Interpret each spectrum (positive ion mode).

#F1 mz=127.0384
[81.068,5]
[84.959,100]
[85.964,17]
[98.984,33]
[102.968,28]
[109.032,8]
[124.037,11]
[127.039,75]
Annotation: Best ion formula, uncertain: C6H7O3+. A better scan would help confirm this. Much of the strong signal is not assigned to this ion. Eluted at 0.6 min.

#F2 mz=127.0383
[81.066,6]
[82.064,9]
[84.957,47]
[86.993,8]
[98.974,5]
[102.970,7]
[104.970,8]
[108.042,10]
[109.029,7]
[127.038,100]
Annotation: Ion formula C6H7O3+; adduct and structure open. Eluted at 0.6 min.

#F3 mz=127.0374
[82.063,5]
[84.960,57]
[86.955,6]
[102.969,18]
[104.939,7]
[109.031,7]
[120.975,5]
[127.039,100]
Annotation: Reads as inorganic or metal-containing ion. (p = 0.80). Eluted at 0.6 min.

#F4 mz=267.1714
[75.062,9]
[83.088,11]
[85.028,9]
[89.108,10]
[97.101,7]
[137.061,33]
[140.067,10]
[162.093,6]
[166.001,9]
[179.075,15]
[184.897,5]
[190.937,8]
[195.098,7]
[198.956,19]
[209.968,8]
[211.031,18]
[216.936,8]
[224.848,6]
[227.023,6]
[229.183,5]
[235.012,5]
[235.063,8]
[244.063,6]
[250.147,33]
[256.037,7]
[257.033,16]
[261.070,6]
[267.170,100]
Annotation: Best ion formula, uncertain: C14H23N2O3+. A better scan would help confirm this. Eluted at 0.9 min.

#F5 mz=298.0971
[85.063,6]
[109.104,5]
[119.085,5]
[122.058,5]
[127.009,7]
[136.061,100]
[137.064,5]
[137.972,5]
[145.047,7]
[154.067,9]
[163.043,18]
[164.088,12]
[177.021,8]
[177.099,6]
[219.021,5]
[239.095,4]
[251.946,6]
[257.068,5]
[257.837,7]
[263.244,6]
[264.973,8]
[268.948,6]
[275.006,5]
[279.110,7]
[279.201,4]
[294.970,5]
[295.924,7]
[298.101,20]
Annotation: [M+H]+ of C11H15N5O3S; a weak lead is 5'-methylthioadenosine, CSCC1OC(n2cnc3c(N)ncnc32)C(O)C1O or something close to it. Class: 5'-deoxyribonucleosides. (p = 0.69). Eluted at 1.0 min.
Chance of each structure for C11H15N5O3S [M+H]+: 5'-methylthioadenosine, CSCC1OC(n2cnc3c(N)ncnc32)C(O)C1O (34%); CC1(n2cnc3c(N)ncnc32)OC(CO)C(O)C1S (12%); CSC1C(O)C(CO)OC1n1cnc2c(N)ncnc21 (9%); none of these (45%)
Assigned peaks: 136.061: C5H6N5+; 163.043: C6H11O3S+; 177.099: C5H13N4O3+; 219.021: C10H7N2O2S+ (loss of CH9N3O); 239.095: C10H15N4OS+ (loss of CHNO2)

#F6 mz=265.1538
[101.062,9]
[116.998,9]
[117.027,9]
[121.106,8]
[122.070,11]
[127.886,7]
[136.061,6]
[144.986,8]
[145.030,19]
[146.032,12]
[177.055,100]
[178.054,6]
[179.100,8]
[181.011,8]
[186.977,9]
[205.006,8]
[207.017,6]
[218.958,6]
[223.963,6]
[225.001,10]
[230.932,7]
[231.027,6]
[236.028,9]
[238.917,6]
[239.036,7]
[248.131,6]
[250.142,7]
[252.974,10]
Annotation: [M+H]+ of C14H20N2O3; probably Feruloylputrescine, COc1cc(C=CC(=O)NCCCCN)ccc1O or a near isomer. Class: Cinnamic acids and derivatives. (p = 0.75). Eluted at 1.1 min.
Chance of each structure for C14H20N2O3 [M+H]+: Feruloylputrescine, COc1cc(C=CC(=O)NCCCCN)ccc1O (43%); COc1ccc(C=CC(=O)NCCCCN)cc1O (19%); none of these (38%)
Assigned peaks: 177.055: C10H9O3+ (loss of C4H12N2)

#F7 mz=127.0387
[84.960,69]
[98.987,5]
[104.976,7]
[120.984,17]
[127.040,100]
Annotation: Best ion formula, uncertain: C6H7O3+. Eluted at 1.3 min.

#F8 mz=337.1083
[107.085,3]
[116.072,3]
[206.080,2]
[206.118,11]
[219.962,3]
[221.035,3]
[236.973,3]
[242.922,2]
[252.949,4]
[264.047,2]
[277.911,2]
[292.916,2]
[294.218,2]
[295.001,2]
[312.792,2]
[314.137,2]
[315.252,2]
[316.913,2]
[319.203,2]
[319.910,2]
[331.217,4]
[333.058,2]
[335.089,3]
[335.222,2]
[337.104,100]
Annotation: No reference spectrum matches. No formula scored well. Fragments with one fitting formula: 116.072 C5H10NO2+, 107.085 C8H11+. Eluted at 1.4 min.

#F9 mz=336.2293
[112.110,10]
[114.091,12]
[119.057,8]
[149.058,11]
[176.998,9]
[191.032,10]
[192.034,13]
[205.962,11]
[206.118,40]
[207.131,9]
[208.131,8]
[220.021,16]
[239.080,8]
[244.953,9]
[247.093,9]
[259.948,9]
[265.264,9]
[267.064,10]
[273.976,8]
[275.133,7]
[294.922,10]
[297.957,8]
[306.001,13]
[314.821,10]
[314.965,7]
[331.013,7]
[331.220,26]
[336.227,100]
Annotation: Ion formula C18H30N3O3+; adduct and structure open. A better scan would help confirm this. Eluted at 1.4 min.

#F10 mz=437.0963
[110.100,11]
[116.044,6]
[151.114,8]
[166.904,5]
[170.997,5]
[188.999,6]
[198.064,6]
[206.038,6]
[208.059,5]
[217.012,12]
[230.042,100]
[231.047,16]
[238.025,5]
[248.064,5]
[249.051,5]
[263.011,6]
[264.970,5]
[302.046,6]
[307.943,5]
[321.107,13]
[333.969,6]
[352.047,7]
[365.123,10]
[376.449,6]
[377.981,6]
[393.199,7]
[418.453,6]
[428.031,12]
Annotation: Best ion formula, uncertain: C20H18N2NaO8+. A better scan would help confirm this. (p = 0.82). Eluted at 1.5 min.
Assigned peaks: 230.042: C10H9NNaO4+; 352.047: C18H10NO7+ (loss of C2H8NNaO)

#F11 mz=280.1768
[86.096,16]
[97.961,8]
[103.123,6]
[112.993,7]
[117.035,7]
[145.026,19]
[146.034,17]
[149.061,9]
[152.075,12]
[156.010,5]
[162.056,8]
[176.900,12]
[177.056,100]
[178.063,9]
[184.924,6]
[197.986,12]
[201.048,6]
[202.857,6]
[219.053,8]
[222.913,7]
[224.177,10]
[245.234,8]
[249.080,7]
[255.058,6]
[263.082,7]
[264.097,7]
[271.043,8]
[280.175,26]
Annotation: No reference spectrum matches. No formula scored well. Fragments with one fitting formula: 103.123 C5H15N2+, 86.096 C5H12N+. Often a marker: 86.096 (leucine or isoleucine immonium); isomers are possible. Eluted at 1.7 min.

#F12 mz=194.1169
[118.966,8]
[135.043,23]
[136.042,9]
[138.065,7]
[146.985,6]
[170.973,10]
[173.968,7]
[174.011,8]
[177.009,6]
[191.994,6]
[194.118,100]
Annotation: Best ion formula, uncertain: C11H16NO2+. A better scan would help confirm this. Eluted at 1.9 min.

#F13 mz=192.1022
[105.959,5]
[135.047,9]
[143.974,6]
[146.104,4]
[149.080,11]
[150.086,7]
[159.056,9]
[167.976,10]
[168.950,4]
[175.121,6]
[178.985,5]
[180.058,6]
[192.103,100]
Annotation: Best ion formula, uncertain: C11H14NO2+. A better scan would help confirm this. Eluted at 2.1 min.

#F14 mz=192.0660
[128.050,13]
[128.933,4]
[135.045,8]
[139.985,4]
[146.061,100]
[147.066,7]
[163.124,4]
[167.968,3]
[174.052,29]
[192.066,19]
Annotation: [M+H]+ of C10H9NO3; best candidate, uncertain: (2-oxo-2,3-dihydro-1H-indol-3-yl)acetic acid, O=C(O)CC1C(O)=Nc2ccccc21. A better scan would help confirm this. (p = 0.57). Eluted at 2.1 min.
Chance of each structure for C10H9NO3 [M+H]+: (2-oxo-2,3-dihydro-1H-indol-3-yl)acetic acid, O=C(O)CC1C(O)=Nc2ccccc21 (57%); 5-hydroxyindole-3-acetic acid, O=C(O)Cc1c[nH]c2ccc(O)cc12 (4%); none of these (39%)
Assigned peaks: 128.050: C9H6N+ (loss of CH2O2 + H2O); 135.045: C8H7O2+ (loss of C2H3NO); 146.061: C9H8NO+ (loss of CH2O2); 192.066: C10H10NO3+ precursor

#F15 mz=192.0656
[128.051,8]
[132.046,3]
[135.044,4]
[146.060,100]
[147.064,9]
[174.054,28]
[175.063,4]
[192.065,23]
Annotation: [M+H]+ of C10H9NO3; best candidate, uncertain: (2-oxo-2,3-dihydro-1H-indol-3-yl)acetic acid, O=C(O)CC1C(O)=Nc2ccccc21. A better scan would help confirm this. (p = 0.57). Eluted at 2.1 min.
Chance of each structure for C10H9NO3 [M+H]+: (2-oxo-2,3-dihydro-1H-indol-3-yl)acetic acid, O=C(O)CC1C(O)=Nc2ccccc21 (57%); 5-hydroxyindole-3-acetic acid, O=C(O)Cc1c[nH]c2ccc(O)cc12 (4%); none of these (39%)
Assigned peaks: 135.044: C8H7O2+ (loss of C2H3NO); 146.060: C9H8NO+ (loss of CH2O2); 192.065: C10H10NO3+ precursor

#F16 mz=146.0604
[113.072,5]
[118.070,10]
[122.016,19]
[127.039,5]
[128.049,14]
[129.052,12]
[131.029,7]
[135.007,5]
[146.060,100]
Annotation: Best ion formula, uncertain: C9H8NO+. A better scan would help confirm this. Eluted at 2.1 min.

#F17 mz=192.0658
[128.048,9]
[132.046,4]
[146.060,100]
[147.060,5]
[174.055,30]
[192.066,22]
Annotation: [M+H]+ of C10H9NO3, probably (2-oxo-2,3-dihydro-1H-indol-3-yl)acetic acid, O=C(O)CC1C(O)=Nc2ccccc21. Class: Indoles and derivatives. (p = 0.78). Eluted at 2.2 min.
Chance of each structure for C10H9NO3 [M+H]+: (2-oxo-2,3-dihydro-1H-indol-3-yl)acetic acid, O=C(O)CC1C(O)=Nc2ccccc21 (78%); 4-hydroxy-1,2-dihydroquinoline-2-carboxylic acid, O=C(O)C1C=C(O)c2ccccc2N1 (3%); none of these (19%)
Assigned peaks: 128.048: C9H6N+ (loss of CH2O2 + H2O); 146.060: C9H8NO+ (loss of CH2O2); 174.055: C10H8NO2+ (loss of H2O); 192.066: C10H10NO3+ precursor

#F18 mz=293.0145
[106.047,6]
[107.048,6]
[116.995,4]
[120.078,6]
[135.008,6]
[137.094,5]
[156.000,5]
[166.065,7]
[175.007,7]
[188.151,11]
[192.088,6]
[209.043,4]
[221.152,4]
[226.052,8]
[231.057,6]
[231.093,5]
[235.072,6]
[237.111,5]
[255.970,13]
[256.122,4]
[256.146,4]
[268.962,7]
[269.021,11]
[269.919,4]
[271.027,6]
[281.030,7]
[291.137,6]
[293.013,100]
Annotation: Best ion formula, uncertain: C9H10N4NaO2S2+. A better scan would help confirm this. Eluted at 2.2 min.

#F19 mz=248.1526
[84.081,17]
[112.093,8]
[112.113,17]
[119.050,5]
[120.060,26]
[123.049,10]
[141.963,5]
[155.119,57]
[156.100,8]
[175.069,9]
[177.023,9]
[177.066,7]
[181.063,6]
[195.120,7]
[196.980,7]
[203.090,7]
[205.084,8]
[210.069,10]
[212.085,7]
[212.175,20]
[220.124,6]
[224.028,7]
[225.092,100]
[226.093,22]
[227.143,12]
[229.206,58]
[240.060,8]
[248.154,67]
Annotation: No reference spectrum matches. No formula scored well. Mass differences fit HCl to 212.175. Fragments with one fitting formula: 155.119 C8H15N2O+, 112.113 C7H14N+, 84.081 C5H10N+. Often a marker: 84.081 (lysine or pipecolate immonium); isomers are possible. Eluted at 2.3 min.

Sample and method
Source: Homo sapiens
Instrument: impact
Study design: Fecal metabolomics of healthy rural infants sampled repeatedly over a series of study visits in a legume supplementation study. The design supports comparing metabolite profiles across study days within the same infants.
This injection: extract: ethanol-water (9:1); time: day 24; clinical group: healthy; material: feces; method: C18 reverse phase, ESI positive, Maxis Impact HD
Title: Malawi Legume Study
Keywords: Stool, metabolomics
